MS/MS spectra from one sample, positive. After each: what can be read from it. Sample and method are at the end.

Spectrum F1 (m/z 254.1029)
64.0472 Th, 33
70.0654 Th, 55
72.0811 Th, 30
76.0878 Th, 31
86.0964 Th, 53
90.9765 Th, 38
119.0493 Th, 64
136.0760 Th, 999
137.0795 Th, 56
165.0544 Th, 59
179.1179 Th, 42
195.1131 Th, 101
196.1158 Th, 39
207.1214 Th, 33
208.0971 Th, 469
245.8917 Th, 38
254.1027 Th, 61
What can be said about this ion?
[M+H]+ of C12H15NO5, probably N-Lactoyl-tyrosine (N-Lac-Tyr), CC(O)C(=O)NC(Cc1ccc(O)cc1)C(=O)O. Likely class: Carboxylic acids and derivatives. (p = 0.87). It comes off at 1.8 min.
Ranked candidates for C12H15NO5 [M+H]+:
  N-Lactoyl-tyrosine (N-Lac-Tyr), CC(O)C(=O)NC(Cc1ccc(O)cc1)C(=O)O 87%
  something else 13%
Peak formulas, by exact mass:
  254.1027 C12H16NO5+ (precursor)
  208.0971 C11H14NO3+ (CH2O2 lost)
  165.0544 C9H9O3+ (C3H7NO2 lost)
  136.0760 C8H10NO+ tyrosine immonium
  119.0493 C8H7O+
  86.0964 C5H12N+
  70.0654 C4H8N+

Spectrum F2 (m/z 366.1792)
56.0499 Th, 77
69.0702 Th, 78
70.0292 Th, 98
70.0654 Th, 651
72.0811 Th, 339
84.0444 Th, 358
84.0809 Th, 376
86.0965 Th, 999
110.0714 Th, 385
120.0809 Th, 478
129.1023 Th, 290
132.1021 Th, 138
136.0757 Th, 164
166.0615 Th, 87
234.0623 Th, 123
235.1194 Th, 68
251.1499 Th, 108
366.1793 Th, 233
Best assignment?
Tentatively Leu-Val-Pro, CC(C)CC(N)C(=O)NC(C(=O)N1CCCC1C(=O)O)C(C)C or a related isomer (C16H29N3O4, [M+K]+). Another ion of the same compound would help confirm this. (p = 0.51). It comes off at 1.9 min.
Peak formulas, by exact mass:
  366.1793 C16H29KN3O4+ (precursor)
  166.0615 C7H8N3O2+
  136.0757 C8H10NO+
  132.1021 C6H14NO2+
  129.1023 C6H13N2O+
  120.0809 C8H10N+
  110.0714 C5H8N3+
  86.0965 C5H12N+
  84.0809 C5H10N+
  84.0444 C4H6NO+
  72.0811 C4H10N+
  70.0654 C4H8N+
  70.0292 C3H4NO+
  69.0702 C5H9+
  56.0499 C3H6N+

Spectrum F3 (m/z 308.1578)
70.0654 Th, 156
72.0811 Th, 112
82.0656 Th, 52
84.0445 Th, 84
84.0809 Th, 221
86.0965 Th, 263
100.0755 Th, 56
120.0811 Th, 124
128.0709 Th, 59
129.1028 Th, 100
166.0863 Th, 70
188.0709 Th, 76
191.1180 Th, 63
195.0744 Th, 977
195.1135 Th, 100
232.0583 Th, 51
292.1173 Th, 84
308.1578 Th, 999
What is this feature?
Likely formula C13H23N3O4 ([M+Na]+, ion C13H23N3NaO4+). (p = 0.86). It comes off at 1.1 min.
Peak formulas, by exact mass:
  308.1578 C13H23N3NaO4+ (precursor)
  195.1135 C10H15N2O2+
  195.0744 C7H12N2NaO3+
  191.1180 C11H15N2O+
  188.0709 C11H10NO2+
  166.0863 C9H12NO2+
  129.1028 C6H13N2O+
  128.0709 C6H10NO2+
  120.0811 C8H10N+
  100.0755 C5H10NO+
  86.0965 C5H12N+
  84.0809 C5H10N+
  84.0445 C4H6NO+
  82.0656 C5H8N+
  72.0811 C4H10N+
  70.0654 C4H8N+

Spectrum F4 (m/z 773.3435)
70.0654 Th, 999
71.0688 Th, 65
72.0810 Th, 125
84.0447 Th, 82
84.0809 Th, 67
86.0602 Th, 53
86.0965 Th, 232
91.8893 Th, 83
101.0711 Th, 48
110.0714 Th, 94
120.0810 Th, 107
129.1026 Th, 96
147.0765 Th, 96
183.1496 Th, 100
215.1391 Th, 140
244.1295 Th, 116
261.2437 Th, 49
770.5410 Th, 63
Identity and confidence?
Small ions: 147.0765 C5H11N2O3+, 129.1026 C6H13N2O+, 120.0810 C8H10N+, 110.0714 C5H8N3+, 86.0965 C5H12N+, 86.0602 C4H8NO+, 84.0809 C5H10N+, 84.0447 C4H6NO+, 72.0810 C4H10N+, 70.0654 C4H8N+. Often a marker: 86.0965 (leucine or isoleucine immonium), 70.0654 (proline immonium); isomers are possible. No confident formula. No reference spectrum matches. It comes off at 3.0 min.

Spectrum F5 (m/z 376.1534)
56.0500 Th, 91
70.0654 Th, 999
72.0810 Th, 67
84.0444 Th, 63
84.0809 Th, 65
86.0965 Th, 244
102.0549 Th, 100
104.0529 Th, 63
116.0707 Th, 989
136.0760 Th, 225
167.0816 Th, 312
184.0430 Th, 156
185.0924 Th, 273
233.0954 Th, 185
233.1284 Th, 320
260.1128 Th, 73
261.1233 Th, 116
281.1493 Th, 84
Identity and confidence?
Likely formula C15H25N3O6S ([M+H]+, ion C15H26N3O6S+). (p = 0.70). It comes off at 2.1 min.
Peak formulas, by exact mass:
  281.1493 C14H21N2O4+ (CH5NO2S lost)
  261.1233 C14H17N2O3+
  260.1128 C11H18NO6+
  233.1284 C13H17N2O2+
  233.0954 C9H17N2O3S+
  185.0924 C8H13N2O3+
  184.0430 C8H10NO2S+
  167.0816 C8H11N2O2+
  136.0760 C8H10NO+
  116.0707 C5H10NO2+
  104.0529 C4H10NS+
  102.0549 C4H8NO2+
  86.0965 C5H12N+
  84.0809 C5H10N+
  84.0444 C4H6NO+
  72.0810 C4H10N+
  70.0654 C4H8N+
  56.0500 C3H6N+

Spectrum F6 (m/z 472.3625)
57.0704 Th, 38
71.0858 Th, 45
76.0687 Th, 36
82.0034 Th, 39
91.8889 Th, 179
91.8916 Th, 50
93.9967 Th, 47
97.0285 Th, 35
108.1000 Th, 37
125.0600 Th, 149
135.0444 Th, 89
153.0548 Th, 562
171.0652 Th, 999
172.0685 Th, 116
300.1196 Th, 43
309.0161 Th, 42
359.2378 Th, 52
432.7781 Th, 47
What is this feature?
Likely formula C26H46O6 ([M+NH4]+, ion C26H50NO6+). (p = 0.90). It comes off at 7.4 min.
Peak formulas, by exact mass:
  171.0652 C8H11O4+
  153.0548 C8H9O3+
  135.0444 C8H7O2+
  125.0600 C7H9O2+
  71.0858 C5H11+

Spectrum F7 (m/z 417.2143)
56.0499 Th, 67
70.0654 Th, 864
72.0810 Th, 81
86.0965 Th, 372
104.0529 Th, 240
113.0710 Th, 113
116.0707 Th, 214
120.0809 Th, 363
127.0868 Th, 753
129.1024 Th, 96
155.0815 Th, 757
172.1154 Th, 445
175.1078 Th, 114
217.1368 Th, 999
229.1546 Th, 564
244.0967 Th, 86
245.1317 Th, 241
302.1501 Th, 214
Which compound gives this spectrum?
Likely formula C21H28N4O5 ([M+H]+, ion C21H29N4O5+). (p = 0.91). It comes off at 2.6 min.
Ranked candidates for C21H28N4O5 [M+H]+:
  NCC(=O)N1CCCC1C(=O)NC(Cc1ccccc1)C(=O)N1CCCC1C(=O)O (in silico) 19%
  something else 81%
Peak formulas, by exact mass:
  302.1501 C16H20N3O3+
  244.0967 C14H14NO3+
  229.1546 C11H21N2O3+
  175.1078 C7H15N2O3+
  155.0815 C7H11N2O2+
  129.1024 C6H13N2O+
  127.0868 C6H11N2O+
  120.0809 C8H10N+
  116.0707 C5H10NO2+
  113.0710 C5H9N2O+
  86.0965 C5H12N+
  72.0810 C4H10N+
  70.0654 C4H8N+
  56.0499 C3H6N+

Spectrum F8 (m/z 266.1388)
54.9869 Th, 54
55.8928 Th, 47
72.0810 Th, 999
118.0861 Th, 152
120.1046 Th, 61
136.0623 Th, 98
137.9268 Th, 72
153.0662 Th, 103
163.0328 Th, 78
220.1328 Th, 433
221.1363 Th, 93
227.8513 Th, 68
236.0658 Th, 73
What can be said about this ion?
Ion formula probably C14H20NO4+. Another ion of the same compound would help confirm this. (p = 0.53). It comes off at 3.5 min.
Peak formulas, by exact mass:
  220.1328 C13H18NO2+ (CH2O2 lost)
  118.0861 C5H12NO2+
  72.0810 C4H10N+

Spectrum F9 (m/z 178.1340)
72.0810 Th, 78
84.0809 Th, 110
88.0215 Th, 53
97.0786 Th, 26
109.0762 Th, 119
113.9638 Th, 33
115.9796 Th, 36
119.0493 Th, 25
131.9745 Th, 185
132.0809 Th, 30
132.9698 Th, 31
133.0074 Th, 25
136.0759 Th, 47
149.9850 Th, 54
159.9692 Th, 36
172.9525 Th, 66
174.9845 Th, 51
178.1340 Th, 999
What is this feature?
Ion formula probably C10H16N3+. This spectrum alone may not be enough to confirm it. It comes off at 1.2 min.

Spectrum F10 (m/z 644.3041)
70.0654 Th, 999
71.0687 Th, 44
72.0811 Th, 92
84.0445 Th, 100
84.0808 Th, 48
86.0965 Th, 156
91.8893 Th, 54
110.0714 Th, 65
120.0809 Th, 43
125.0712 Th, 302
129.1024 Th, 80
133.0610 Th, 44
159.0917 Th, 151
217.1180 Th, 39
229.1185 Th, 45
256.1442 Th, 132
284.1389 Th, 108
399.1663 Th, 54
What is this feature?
Likely formula C30H41N7O9 ([M+H]+, ion C30H42N7O9+). (p = 0.88). It comes off at 2.6 min.
Ranked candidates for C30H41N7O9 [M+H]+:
  CC(C)C(NC(=O)C(CCC(N)=O)NC(=O)C(CC(=O)O)NC(=O)C(Cc1c[nH]c2ccccc12)NC(=O)C1CCCN1)C(=O)O (in silico) 19%
  something else 81%
Peak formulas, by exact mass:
  284.1389 C16H18N3O2+
  256.1442 C15H18N3O+
  229.1185 C10H17N2O4+
  159.0917 C10H11N2+
  133.0610 C4H9N2O3+
  129.1024 C6H13N2O+
  125.0712 C6H9N2O+
  120.0809 C8H10N+
  110.0714 C5H8N3+
  86.0965 C5H12N+
  84.0808 C5H10N+
  84.0445 C4H6NO+
  72.0811 C4H10N+
  70.0654 C4H8N+

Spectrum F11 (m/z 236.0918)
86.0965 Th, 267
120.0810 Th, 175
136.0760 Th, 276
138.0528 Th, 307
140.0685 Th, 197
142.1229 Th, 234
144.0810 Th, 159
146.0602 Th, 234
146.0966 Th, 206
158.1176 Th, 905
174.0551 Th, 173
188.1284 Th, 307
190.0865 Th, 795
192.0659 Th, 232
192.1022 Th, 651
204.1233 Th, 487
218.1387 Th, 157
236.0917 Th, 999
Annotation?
Ion formula probably C12H14NO4+. (p = 0.83). It comes off at 0.6 min.
Peak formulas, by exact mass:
  236.0917 C12H14NO4+ (precursor)
  192.1022 C11H14NO2+ (CO2 lost)
  192.0659 C10H10NO3+ (C2H4O lost)
  190.0865 C11H12NO2+ (CH2O2 lost)
  174.0551 C10H8NO2+ (C2H6O2 lost)
  146.0966 C10H12N+ (C2H2O4 lost)
  146.0602 C9H8NO+ (C3H6O3 lost)
  144.0810 C10H10N+ (C2H4O4 lost)
  136.0760 C8H10NO+
  120.0810 C8H10N+

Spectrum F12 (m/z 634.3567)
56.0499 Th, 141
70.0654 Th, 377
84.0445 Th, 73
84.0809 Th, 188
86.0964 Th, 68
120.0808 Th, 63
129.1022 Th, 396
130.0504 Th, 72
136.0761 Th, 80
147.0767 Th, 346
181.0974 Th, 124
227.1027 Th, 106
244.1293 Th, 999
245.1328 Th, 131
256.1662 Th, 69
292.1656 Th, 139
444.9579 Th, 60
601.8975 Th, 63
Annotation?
Likely formula C30H47N7O8 ([M+H]+, ion C30H48N7O8+). (p = 0.90). It comes off at 1.8 min.
Ranked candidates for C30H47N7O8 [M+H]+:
  CC(C)C(NC(=O)C(CCCCN)NC(=O)C(N)Cc1ccc(O)cc1)C(=O)N1CCCC1C(=O)NC(CCC(N)=O)C(=O)O (in silico) 21%
  CC(C)C(NC(=O)C(Cc1ccc(O)cc1)NC(=O)C(N)CCCCN)C(=O)N1CCCC1C(=O)NC(CCC(N)=O)C(=O)O (in silico) 4%
  something else 75%
Peak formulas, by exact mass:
  292.1656 C15H22N3O3+
  256.1662 C12H22N3O3+
  244.1293 C10H18N3O4+
  227.1027 C10H15N2O4+
  181.0974 C9H13N2O2+
  147.0767 C5H11N2O3+
  136.0761 C8H10NO+
  130.0504 C5H8NO3+
  129.1022 C6H13N2O+
  120.0808 C8H10N+
  86.0964 C5H12N+
  84.0809 C5H10N+
  84.0445 C4H6NO+
  70.0654 C4H8N+
  56.0499 C3H6N+

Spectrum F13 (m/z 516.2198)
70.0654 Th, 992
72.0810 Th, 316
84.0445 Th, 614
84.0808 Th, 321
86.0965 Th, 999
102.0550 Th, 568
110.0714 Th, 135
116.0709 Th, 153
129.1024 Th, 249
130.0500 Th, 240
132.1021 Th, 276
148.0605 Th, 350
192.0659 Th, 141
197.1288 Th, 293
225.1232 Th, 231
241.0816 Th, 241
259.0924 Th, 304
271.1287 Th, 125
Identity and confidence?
Small ions: 148.0605 C5H10NO4+, 132.1021 C6H14NO2+, 130.0500 C5H8NO3+, 129.1024 C6H13N2O+, 116.0709 C5H10NO2+, 110.0714 C5H8N3+, 102.0550 C4H8NO2+, 86.0965 C5H12N+, 84.0808 C5H10N+, 84.0445 C4H6NO+, 72.0810 C4H10N+, 70.0654 C4H8N+. Often a marker: 86.0965 (leucine or isoleucine immonium), 84.0808 (lysine or pipecolate immonium), 84.0445 (glutamate or glutamine fragment); isomers are possible. Tentative formulas, best first: C23H30N7O7+ (100% of fragment height). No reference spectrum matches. It comes off at 2.3 min.

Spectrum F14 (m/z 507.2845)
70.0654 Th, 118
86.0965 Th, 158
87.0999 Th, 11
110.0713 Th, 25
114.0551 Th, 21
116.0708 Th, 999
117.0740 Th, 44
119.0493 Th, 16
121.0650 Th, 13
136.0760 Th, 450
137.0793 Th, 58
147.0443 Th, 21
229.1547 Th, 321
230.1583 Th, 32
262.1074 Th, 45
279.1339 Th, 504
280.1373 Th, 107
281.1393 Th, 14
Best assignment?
Small ions: 136.0760 C8H10NO+, 116.0708 C5H10NO2+, 86.0965 C5H12N+, 70.0654 C4H8N+. Often a marker: 136.0760 (tyrosine immonium), 86.0965 (leucine or isoleucine immonium); isomers are possible. No confident formula. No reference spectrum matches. It comes off at 0.7 min.

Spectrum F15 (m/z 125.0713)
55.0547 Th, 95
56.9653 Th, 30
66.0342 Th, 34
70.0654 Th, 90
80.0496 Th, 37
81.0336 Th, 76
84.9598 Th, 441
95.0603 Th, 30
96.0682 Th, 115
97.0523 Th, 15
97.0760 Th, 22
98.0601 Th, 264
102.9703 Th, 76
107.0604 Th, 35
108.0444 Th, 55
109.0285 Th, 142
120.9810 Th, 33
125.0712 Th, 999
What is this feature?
Ion formula probably C6H9N2O+. (p = 0.74). It comes off at 0.5 min.
Peak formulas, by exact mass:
  125.0712 C6H9N2O+ (precursor)
  108.0444 C6H6NO+ (NH3 lost)
  107.0604 C6H7N2+ (H2O lost)
  98.0601 C5H8NO+ (HCN lost)
  97.0760 C5H9N2+ (CO lost)
  95.0603 C5H7N2+ (CH2O lost)
  81.0336 C5H5O+ (CH4N2 lost)
  80.0496 C5H6N+ (CH3NO lost)
  70.0654 C4H8N+ (C2HNO lost)
  66.0342 C4H4N+ (C2H5NO lost)
  55.0547 C4H7+ (C2H2N2O lost)

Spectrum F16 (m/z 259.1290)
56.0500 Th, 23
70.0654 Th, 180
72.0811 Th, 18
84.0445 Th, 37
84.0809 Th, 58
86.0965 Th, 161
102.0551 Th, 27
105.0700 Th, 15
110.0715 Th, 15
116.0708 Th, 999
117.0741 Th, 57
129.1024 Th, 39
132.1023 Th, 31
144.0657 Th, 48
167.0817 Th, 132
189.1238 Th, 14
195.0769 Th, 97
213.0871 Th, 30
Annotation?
Likely formula C11H18N2O5 ([M+H]+, ion C11H19N2O5+). (p = 0.84). It comes off at 0.9 min.
Peak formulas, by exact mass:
  195.0769 C9H11N2O3+ (C2H8O2 lost)
  167.0817 C8H11N2O2+ (C3H8O3 lost)
  144.0657 C6H10NO3+
  116.0708 C5H10NO2+
  86.0965 C5H12N+
  84.0809 C5H10N+
  70.0654 C4H8N+

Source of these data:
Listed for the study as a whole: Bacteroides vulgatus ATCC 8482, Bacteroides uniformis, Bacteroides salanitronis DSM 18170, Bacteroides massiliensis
MS platform: Q Exactive
Preparation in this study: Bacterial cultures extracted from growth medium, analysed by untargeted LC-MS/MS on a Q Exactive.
Sample: strain: Lactobacillus johnsonii; time: 72 h; treatment: no bile acids (control); material: bacterial culture
Project: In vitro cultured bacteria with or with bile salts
Tags: Bile acids, Mono-culture
MassIVE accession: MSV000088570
